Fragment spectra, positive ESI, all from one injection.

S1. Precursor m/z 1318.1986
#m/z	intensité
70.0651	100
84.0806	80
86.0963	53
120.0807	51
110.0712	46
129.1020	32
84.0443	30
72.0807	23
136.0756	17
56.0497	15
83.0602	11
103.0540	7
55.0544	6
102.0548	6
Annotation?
Small ions: 136.0756 C8H10NO+, 129.1020 C6H13N2O+, 120.0807 C8H10N+, 110.0712 C5H8N3+, 103.0540 C8H7+, 102.0548 C4H8NO2+, 86.0963 C5H12N+, 84.0806 C5H10N+, 84.0443 C4H6NO+, 83.0602 C4H7N2+, 72.0807 C4H10N+, 70.0651 C4H8N+, 56.0497 C3H6N+, 55.0544 C4H7+. Possible markers: 136.0756 (tyrosine immonium), 120.0807 (phenylalanine immonium), 110.0712 (histidine immonium). tR 4.8 min.

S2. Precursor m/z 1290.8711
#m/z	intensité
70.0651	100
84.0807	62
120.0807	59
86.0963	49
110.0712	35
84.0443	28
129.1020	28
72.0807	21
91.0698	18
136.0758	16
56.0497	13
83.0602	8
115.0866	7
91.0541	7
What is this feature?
Small ions: 136.0758 C8H10NO+, 129.1020 C6H13N2O+, 120.0807 C8H10N+, 115.0866 C5H11N2O+, 110.0712 C5H8N3+, 91.0541 C7H7+, 86.0963 C5H12N+, 84.0807 C5H10N+, 84.0443 C4H6NO+, 83.0602 C4H7N2+, 72.0807 C4H10N+, 70.0651 C4H8N+, 56.0497 C3H6N+. Possible markers: 136.0758 (tyrosine immonium), 120.0807 (phenylalanine immonium), 110.0712 (histidine immonium). tR 4.8 min.

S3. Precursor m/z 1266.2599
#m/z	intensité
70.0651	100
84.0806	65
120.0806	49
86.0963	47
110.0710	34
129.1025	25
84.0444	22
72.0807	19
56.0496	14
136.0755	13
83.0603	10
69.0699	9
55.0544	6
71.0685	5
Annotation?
Small ions: 136.0755 C8H10NO+, 129.1025 C6H13N2O+, 120.0806 C8H10N+, 110.0710 C5H8N3+, 86.0963 C5H12N+, 84.0806 C5H10N+, 84.0444 C4H6NO+, 83.0603 C4H7N2+, 72.0807 C4H10N+, 70.0651 C4H8N+, 69.0699 C5H9+, 56.0496 C3H6N+, 55.0544 C4H7+. Possible markers: 120.0806 (phenylalanine immonium), 110.0710 (histidine immonium), 86.0963 (leucine or isoleucine immonium). tR 4.8 min.

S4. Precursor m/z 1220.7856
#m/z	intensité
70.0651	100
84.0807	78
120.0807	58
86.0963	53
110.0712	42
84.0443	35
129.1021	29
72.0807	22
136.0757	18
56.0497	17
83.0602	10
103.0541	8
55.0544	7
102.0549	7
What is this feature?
Small ions: 136.0757 C8H10NO+, 129.1021 C6H13N2O+, 120.0807 C8H10N+, 110.0712 C5H8N3+, 103.0541 C8H7+, 102.0549 C4H8NO2+, 86.0963 C5H12N+, 84.0807 C5H10N+, 84.0443 C4H6NO+, 83.0602 C4H7N2+, 72.0807 C4H10N+, 70.0651 C4H8N+, 56.0497 C3H6N+, 55.0544 C4H7+. Possible markers: 136.0757 (tyrosine immonium), 120.0807 (phenylalanine immonium), 110.0712 (histidine immonium). tR 4.8 min.

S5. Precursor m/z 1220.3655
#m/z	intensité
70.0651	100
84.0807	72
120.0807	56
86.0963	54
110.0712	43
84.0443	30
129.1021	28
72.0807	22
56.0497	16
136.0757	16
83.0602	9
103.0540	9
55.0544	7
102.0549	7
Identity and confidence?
Small ions: 136.0757 C8H10NO+, 129.1021 C6H13N2O+, 120.0807 C8H10N+, 110.0712 C5H8N3+, 103.0540 C8H7+, 102.0549 C4H8NO2+, 86.0963 C5H12N+, 84.0807 C5H10N+, 84.0443 C4H6NO+, 83.0602 C4H7N2+, 72.0807 C4H10N+, 70.0651 C4H8N+, 56.0497 C3H6N+, 55.0544 C4H7+. Possible markers: 136.0757 (tyrosine immonium), 120.0807 (phenylalanine immonium), 110.0712 (histidine immonium). tR 4.8 min.

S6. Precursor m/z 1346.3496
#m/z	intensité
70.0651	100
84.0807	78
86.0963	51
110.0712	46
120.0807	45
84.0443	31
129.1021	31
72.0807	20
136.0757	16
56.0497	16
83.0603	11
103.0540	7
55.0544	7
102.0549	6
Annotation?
Small ions: 136.0757 C8H10NO+, 129.1021 C6H13N2O+, 120.0807 C8H10N+, 110.0712 C5H8N3+, 103.0540 C8H7+, 102.0549 C4H8NO2+, 86.0963 C5H12N+, 84.0807 C5H10N+, 84.0443 C4H6NO+, 83.0603 C4H7N2+, 72.0807 C4H10N+, 70.0651 C4H8N+, 56.0497 C3H6N+, 55.0544 C4H7+. Possible markers: 136.0757 (tyrosine immonium), 120.0807 (phenylalanine immonium), 110.0712 (histidine immonium). tR 4.8 min.

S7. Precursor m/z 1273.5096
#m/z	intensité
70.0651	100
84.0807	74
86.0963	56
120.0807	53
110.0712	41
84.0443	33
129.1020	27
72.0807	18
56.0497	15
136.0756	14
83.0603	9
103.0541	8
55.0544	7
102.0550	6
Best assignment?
Small ions: 136.0756 C8H10NO+, 129.1020 C6H13N2O+, 120.0807 C8H10N+, 110.0712 C5H8N3+, 103.0541 C8H7+, 102.0550 C4H8NO2+, 86.0963 C5H12N+, 84.0807 C5H10N+, 84.0443 C4H6NO+, 83.0603 C4H7N2+, 72.0807 C4H10N+, 70.0651 C4H8N+, 56.0497 C3H6N+, 55.0544 C4H7+. Possible markers: 120.0807 (phenylalanine immonium), 110.0712 (histidine immonium), 86.0963 (leucine or isoleucine immonium). tR 4.8 min.

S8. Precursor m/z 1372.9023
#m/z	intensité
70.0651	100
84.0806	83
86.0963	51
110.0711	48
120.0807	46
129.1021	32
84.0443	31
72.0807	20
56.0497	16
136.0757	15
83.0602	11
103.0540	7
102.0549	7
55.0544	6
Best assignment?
Small ions: 136.0757 C8H10NO+, 129.1021 C6H13N2O+, 120.0807 C8H10N+, 110.0711 C5H8N3+, 103.0540 C8H7+, 102.0549 C4H8NO2+, 86.0963 C5H12N+, 84.0806 C5H10N+, 84.0443 C4H6NO+, 83.0602 C4H7N2+, 72.0807 C4H10N+, 70.0651 C4H8N+, 56.0497 C3H6N+, 55.0544 C4H7+. Possible markers: 136.0757 (tyrosine immonium), 120.0807 (phenylalanine immonium), 110.0711 (histidine immonium). tR 4.8 min.

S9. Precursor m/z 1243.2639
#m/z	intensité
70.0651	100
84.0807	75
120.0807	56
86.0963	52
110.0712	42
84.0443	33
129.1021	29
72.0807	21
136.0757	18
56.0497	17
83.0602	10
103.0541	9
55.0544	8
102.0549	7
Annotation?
Small ions: 136.0757 C8H10NO+, 129.1021 C6H13N2O+, 120.0807 C8H10N+, 110.0712 C5H8N3+, 103.0541 C8H7+, 102.0549 C4H8NO2+, 86.0963 C5H12N+, 84.0807 C5H10N+, 84.0443 C4H6NO+, 83.0602 C4H7N2+, 72.0807 C4H10N+, 70.0651 C4H8N+, 56.0497 C3H6N+, 55.0544 C4H7+. Possible markers: 136.0757 (tyrosine immonium), 120.0807 (phenylalanine immonium), 110.0712 (histidine immonium). tR 4.8 min.

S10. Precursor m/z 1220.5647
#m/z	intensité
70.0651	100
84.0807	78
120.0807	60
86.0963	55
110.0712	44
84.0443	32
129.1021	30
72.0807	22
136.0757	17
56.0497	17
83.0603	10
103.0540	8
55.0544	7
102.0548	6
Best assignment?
Small ions: 136.0757 C8H10NO+, 129.1021 C6H13N2O+, 120.0807 C8H10N+, 110.0712 C5H8N3+, 103.0540 C8H7+, 102.0548 C4H8NO2+, 86.0963 C5H12N+, 84.0807 C5H10N+, 84.0443 C4H6NO+, 83.0603 C4H7N2+, 72.0807 C4H10N+, 70.0651 C4H8N+, 56.0497 C3H6N+, 55.0544 C4H7+. Possible markers: 136.0757 (tyrosine immonium), 120.0807 (phenylalanine immonium), 110.0712 (histidine immonium). tR 4.8 min.

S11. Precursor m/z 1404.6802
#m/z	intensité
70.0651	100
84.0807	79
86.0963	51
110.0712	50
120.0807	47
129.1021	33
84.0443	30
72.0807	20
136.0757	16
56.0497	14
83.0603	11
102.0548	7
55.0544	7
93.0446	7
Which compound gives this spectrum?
Small ions: 136.0757 C8H10NO+, 129.1021 C6H13N2O+, 120.0807 C8H10N+, 110.0712 C5H8N3+, 102.0548 C4H8NO2+, 93.0446 C5H5N2+, 86.0963 C5H12N+, 84.0807 C5H10N+, 84.0443 C4H6NO+, 83.0603 C4H7N2+, 72.0807 C4H10N+, 70.0651 C4H8N+, 56.0497 C3H6N+, 55.0544 C4H7+. Possible markers: 136.0757 (tyrosine immonium), 120.0807 (phenylalanine immonium), 110.0712 (histidine immonium). tR 4.8 min.

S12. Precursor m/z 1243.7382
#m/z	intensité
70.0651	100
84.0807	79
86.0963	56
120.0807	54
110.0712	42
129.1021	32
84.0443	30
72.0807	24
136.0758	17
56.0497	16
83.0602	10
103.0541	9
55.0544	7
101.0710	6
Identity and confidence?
Small ions: 136.0758 C8H10NO+, 129.1021 C6H13N2O+, 120.0807 C8H10N+, 110.0712 C5H8N3+, 103.0541 C8H7+, 101.0710 C4H9N2O+, 86.0963 C5H12N+, 84.0807 C5H10N+, 84.0443 C4H6NO+, 83.0602 C4H7N2+, 72.0807 C4H10N+, 70.0651 C4H8N+, 56.0497 C3H6N+, 55.0544 C4H7+. Possible markers: 136.0758 (tyrosine immonium), 120.0807 (phenylalanine immonium), 110.0712 (histidine immonium). tR 4.8 min.

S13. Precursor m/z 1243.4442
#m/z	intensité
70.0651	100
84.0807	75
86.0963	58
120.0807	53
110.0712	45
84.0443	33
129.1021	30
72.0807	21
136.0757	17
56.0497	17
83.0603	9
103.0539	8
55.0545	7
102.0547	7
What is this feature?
Small ions: 136.0757 C8H10NO+, 129.1021 C6H13N2O+, 120.0807 C8H10N+, 110.0712 C5H8N3+, 103.0539 C8H7+, 102.0547 C4H8NO2+, 86.0963 C5H12N+, 84.0807 C5H10N+, 84.0443 C4H6NO+, 83.0603 C4H7N2+, 72.0807 C4H10N+, 70.0651 C4H8N+, 56.0497 C3H6N+, 55.0545 C4H7+. Possible markers: 136.0757 (tyrosine immonium), 120.0807 (phenylalanine immonium), 110.0712 (histidine immonium). tR 4.8 min.

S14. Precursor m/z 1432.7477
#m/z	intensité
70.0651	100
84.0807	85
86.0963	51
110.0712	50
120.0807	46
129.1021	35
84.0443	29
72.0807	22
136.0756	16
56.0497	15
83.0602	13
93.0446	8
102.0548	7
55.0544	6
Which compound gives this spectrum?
Small ions: 136.0756 C8H10NO+, 129.1021 C6H13N2O+, 120.0807 C8H10N+, 110.0712 C5H8N3+, 102.0548 C4H8NO2+, 93.0446 C5H5N2+, 86.0963 C5H12N+, 84.0807 C5H10N+, 84.0443 C4H6NO+, 83.0602 C4H7N2+, 72.0807 C4H10N+, 70.0651 C4H8N+, 56.0497 C3H6N+, 55.0544 C4H7+. Possible markers: 136.0756 (tyrosine immonium), 120.0807 (phenylalanine immonium), 110.0712 (histidine immonium). tR 4.8 min.

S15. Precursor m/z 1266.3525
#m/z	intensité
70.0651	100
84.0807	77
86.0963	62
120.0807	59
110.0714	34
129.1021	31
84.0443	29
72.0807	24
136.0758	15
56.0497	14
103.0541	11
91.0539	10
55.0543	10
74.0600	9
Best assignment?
Small ions: 136.0758 C8H10NO+, 129.1021 C6H13N2O+, 120.0807 C8H10N+, 110.0714 C5H8N3+, 103.0541 C8H7+, 91.0539 C7H7+, 86.0963 C5H12N+, 84.0807 C5H10N+, 84.0443 C4H6NO+, 74.0600 C3H8NO+, 72.0807 C4H10N+, 70.0651 C4H8N+, 56.0497 C3H6N+, 55.0543 C4H7+. Possible markers: 136.0758 (tyrosine immonium), 120.0807 (phenylalanine immonium), 110.0714 (histidine immonium). tR 4.9 min.

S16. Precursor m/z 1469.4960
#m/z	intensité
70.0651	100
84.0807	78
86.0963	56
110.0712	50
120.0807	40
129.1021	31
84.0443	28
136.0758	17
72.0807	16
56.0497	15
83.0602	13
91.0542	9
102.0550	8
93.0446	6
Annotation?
Small ions: 136.0758 C8H10NO+, 129.1021 C6H13N2O+, 120.0807 C8H10N+, 110.0712 C5H8N3+, 102.0550 C4H8NO2+, 93.0446 C5H5N2+, 91.0542 C7H7+, 86.0963 C5H12N+, 84.0807 C5H10N+, 84.0443 C4H6NO+, 83.0602 C4H7N2+, 72.0807 C4H10N+, 70.0651 C4H8N+, 56.0497 C3H6N+. Possible markers: 136.0758 (tyrosine immonium), 120.0807 (phenylalanine immonium), 110.0712 (histidine immonium). tR 4.9 min.

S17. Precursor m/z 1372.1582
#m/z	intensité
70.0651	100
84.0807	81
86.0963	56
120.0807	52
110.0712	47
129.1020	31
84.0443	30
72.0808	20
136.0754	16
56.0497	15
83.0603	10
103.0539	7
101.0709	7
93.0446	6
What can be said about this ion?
Small ions: 136.0754 C8H10NO+, 129.1020 C6H13N2O+, 120.0807 C8H10N+, 110.0712 C5H8N3+, 103.0539 C8H7+, 101.0709 C4H9N2O+, 93.0446 C5H5N2+, 86.0963 C5H12N+, 84.0807 C5H10N+, 84.0443 C4H6NO+, 83.0603 C4H7N2+, 72.0808 C4H10N+, 70.0651 C4H8N+, 56.0497 C3H6N+. Possible markers: 136.0754 (tyrosine immonium), 120.0807 (phenylalanine immonium), 110.0712 (histidine immonium). tR 4.9 min.

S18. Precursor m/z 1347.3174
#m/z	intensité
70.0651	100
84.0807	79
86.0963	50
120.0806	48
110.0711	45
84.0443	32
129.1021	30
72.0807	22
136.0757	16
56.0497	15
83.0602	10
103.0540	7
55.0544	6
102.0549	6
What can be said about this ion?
Small ions: 136.0757 C8H10NO+, 129.1021 C6H13N2O+, 120.0806 C8H10N+, 110.0711 C5H8N3+, 103.0540 C8H7+, 102.0549 C4H8NO2+, 86.0963 C5H12N+, 84.0807 C5H10N+, 84.0443 C4H6NO+, 83.0602 C4H7N2+, 72.0807 C4H10N+, 70.0651 C4H8N+, 56.0497 C3H6N+, 55.0544 C4H7+. Possible markers: 136.0757 (tyrosine immonium), 120.0806 (phenylalanine immonium), 110.0711 (histidine immonium). tR 4.9 min.

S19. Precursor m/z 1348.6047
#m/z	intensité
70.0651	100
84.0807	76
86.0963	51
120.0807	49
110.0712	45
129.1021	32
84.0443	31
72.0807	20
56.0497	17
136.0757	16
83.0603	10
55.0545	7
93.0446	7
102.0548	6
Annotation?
Small ions: 136.0757 C8H10NO+, 129.1021 C6H13N2O+, 120.0807 C8H10N+, 110.0712 C5H8N3+, 102.0548 C4H8NO2+, 93.0446 C5H5N2+, 86.0963 C5H12N+, 84.0807 C5H10N+, 84.0443 C4H6NO+, 83.0603 C4H7N2+, 72.0807 C4H10N+, 70.0651 C4H8N+, 56.0497 C3H6N+, 55.0545 C4H7+. Possible markers: 136.0757 (tyrosine immonium), 120.0807 (phenylalanine immonium), 110.0712 (histidine immonium). tR 4.9 min.

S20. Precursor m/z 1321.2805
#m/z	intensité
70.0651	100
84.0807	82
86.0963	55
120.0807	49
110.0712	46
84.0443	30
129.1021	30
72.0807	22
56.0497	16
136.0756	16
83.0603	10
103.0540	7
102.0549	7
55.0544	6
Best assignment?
Small ions: 136.0756 C8H10NO+, 129.1021 C6H13N2O+, 120.0807 C8H10N+, 110.0712 C5H8N3+, 103.0540 C8H7+, 102.0549 C4H8NO2+, 86.0963 C5H12N+, 84.0807 C5H10N+, 84.0443 C4H6NO+, 83.0603 C4H7N2+, 72.0807 C4H10N+, 70.0651 C4H8N+, 56.0497 C3H6N+, 55.0544 C4H7+. Possible markers: 136.0756 (tyrosine immonium), 120.0807 (phenylalanine immonium), 110.0712 (histidine immonium). tR 4.9 min.

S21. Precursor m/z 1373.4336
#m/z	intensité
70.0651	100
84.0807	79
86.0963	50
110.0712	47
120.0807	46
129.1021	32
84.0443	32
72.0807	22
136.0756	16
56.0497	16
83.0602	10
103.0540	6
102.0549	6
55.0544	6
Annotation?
Small ions: 136.0756 C8H10NO+, 129.1021 C6H13N2O+, 120.0807 C8H10N+, 110.0712 C5H8N3+, 103.0540 C8H7+, 102.0549 C4H8NO2+, 86.0963 C5H12N+, 84.0807 C5H10N+, 84.0443 C4H6NO+, 83.0602 C4H7N2+, 72.0807 C4H10N+, 70.0651 C4H8N+, 56.0497 C3H6N+, 55.0544 C4H7+. Possible markers: 136.0756 (tyrosine immonium), 120.0807 (phenylalanine immonium), 110.0712 (histidine immonium). tR 4.9 min.

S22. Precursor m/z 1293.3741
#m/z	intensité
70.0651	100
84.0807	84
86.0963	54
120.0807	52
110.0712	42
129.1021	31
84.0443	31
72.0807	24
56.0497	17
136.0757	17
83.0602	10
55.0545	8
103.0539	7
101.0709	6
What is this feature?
Small ions: 136.0757 C8H10NO+, 129.1021 C6H13N2O+, 120.0807 C8H10N+, 110.0712 C5H8N3+, 103.0539 C8H7+, 101.0709 C4H9N2O+, 86.0963 C5H12N+, 84.0807 C5H10N+, 84.0443 C4H6NO+, 83.0602 C4H7N2+, 72.0807 C4H10N+, 70.0651 C4H8N+, 56.0497 C3H6N+, 55.0545 C4H7+. Possible markers: 136.0757 (tyrosine immonium), 120.0807 (phenylalanine immonium), 110.0712 (histidine immonium). tR 4.9 min.

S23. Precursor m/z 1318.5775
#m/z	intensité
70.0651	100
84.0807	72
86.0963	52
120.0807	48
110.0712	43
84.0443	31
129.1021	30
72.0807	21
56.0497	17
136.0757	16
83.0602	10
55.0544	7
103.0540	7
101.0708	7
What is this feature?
Small ions: 136.0757 C8H10NO+, 129.1021 C6H13N2O+, 120.0807 C8H10N+, 110.0712 C5H8N3+, 103.0540 C8H7+, 101.0708 C4H9N2O+, 86.0963 C5H12N+, 84.0807 C5H10N+, 84.0443 C4H6NO+, 83.0602 C4H7N2+, 72.0807 C4H10N+, 70.0651 C4H8N+, 56.0497 C3H6N+, 55.0544 C4H7+. Possible markers: 136.0757 (tyrosine immonium), 120.0807 (phenylalanine immonium), 110.0712 (histidine immonium). tR 4.9 min.

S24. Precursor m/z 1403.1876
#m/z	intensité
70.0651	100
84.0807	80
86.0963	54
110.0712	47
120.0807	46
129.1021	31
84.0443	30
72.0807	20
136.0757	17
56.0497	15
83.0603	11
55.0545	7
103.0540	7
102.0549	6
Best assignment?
Small ions: 136.0757 C8H10NO+, 129.1021 C6H13N2O+, 120.0807 C8H10N+, 110.0712 C5H8N3+, 103.0540 C8H7+, 102.0549 C4H8NO2+, 86.0963 C5H12N+, 84.0807 C5H10N+, 84.0443 C4H6NO+, 83.0603 C4H7N2+, 72.0807 C4H10N+, 70.0651 C4H8N+, 56.0497 C3H6N+, 55.0545 C4H7+. Possible markers: 136.0757 (tyrosine immonium), 120.0807 (phenylalanine immonium), 110.0712 (histidine immonium). tR 4.9 min.

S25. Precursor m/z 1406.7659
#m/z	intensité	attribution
70.0651	100	C4H8N+
84.0807	83	C5H10N+
120.0807	52	C8H10N+
110.0712	51	C5H8N3+
86.0963	50	C5H12N+
129.1022	33	C6H13N2O+
84.0443	33	C4H6NO+
72.0807	21	C4H10N+
136.0757	18	C8H10NO+
56.0497	15	C3H6N+
83.0603	11	C4H7N2+
102.0547	7	C4H8NO2+
93.0446	7	C5H5N2+
55.0544	6	C4H7+
Which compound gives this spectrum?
Ion formula probably C72H104N13O16+. Another ion of the same compound would help confirm this. Estimated probability 0.66. tR 4.9 min.

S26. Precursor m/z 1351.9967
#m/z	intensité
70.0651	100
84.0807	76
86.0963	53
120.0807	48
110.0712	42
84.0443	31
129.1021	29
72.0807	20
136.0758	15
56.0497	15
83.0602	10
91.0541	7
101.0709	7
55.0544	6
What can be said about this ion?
Small ions: 136.0758 C8H10NO+, 129.1021 C6H13N2O+, 120.0807 C8H10N+, 110.0712 C5H8N3+, 101.0709 C4H9N2O+, 91.0541 C7H7+, 86.0963 C5H12N+, 84.0807 C5H10N+, 84.0443 C4H6NO+, 83.0602 C4H7N2+, 72.0807 C4H10N+, 70.0651 C4H8N+, 56.0497 C3H6N+, 55.0544 C4H7+. Possible markers: 136.0758 (tyrosine immonium), 120.0807 (phenylalanine immonium), 110.0712 (histidine immonium). tR 4.9 min.

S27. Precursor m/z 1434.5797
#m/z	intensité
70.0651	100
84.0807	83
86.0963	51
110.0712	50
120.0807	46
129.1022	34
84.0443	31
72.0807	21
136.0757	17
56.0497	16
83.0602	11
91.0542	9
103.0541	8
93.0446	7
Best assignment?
Small ions: 136.0757 C8H10NO+, 129.1022 C6H13N2O+, 120.0807 C8H10N+, 110.0712 C5H8N3+, 103.0541 C8H7+, 93.0446 C5H5N2+, 91.0542 C7H7+, 86.0963 C5H12N+, 84.0807 C5H10N+, 84.0443 C4H6NO+, 83.0602 C4H7N2+, 72.0807 C4H10N+, 70.0651 C4H8N+, 56.0497 C3H6N+. Possible markers: 136.0757 (tyrosine immonium), 120.0807 (phenylalanine immonium), 110.0712 (histidine immonium). tR 4.9 min.

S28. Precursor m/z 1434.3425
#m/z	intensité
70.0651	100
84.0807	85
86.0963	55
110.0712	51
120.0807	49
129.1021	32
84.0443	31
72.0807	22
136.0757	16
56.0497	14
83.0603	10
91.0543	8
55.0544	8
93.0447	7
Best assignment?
Small ions: 136.0757 C8H10NO+, 129.1021 C6H13N2O+, 120.0807 C8H10N+, 110.0712 C5H8N3+, 93.0447 C5H5N2+, 91.0543 C7H7+, 86.0963 C5H12N+, 84.0807 C5H10N+, 84.0443 C4H6NO+, 83.0603 C4H7N2+, 72.0807 C4H10N+, 70.0651 C4H8N+, 56.0497 C3H6N+, 55.0544 C4H7+. Possible markers: 136.0757 (tyrosine immonium), 120.0807 (phenylalanine immonium), 110.0712 (histidine immonium). tR 4.9 min.

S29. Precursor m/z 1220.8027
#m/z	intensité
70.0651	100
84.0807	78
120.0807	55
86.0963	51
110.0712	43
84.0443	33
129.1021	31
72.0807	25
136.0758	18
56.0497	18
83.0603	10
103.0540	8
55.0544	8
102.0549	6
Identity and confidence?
Small ions: 136.0758 C8H10NO+, 129.1021 C6H13N2O+, 120.0807 C8H10N+, 110.0712 C5H8N3+, 103.0540 C8H7+, 102.0549 C4H8NO2+, 86.0963 C5H12N+, 84.0807 C5H10N+, 84.0443 C4H6NO+, 83.0603 C4H7N2+, 72.0807 C4H10N+, 70.0651 C4H8N+, 56.0497 C3H6N+, 55.0544 C4H7+. Possible markers: 136.0758 (tyrosine immonium), 120.0807 (phenylalanine immonium), 110.0712 (histidine immonium). tR 4.9 min.

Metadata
Organism or sample type: Mus musculus
Mass spectrometer: Q Exactive
Extract: 70% methanol
Material: blood serum
Study: BAAT knockout mouse metabolome
Tags: Mouse, bile acid, BAAT
Repository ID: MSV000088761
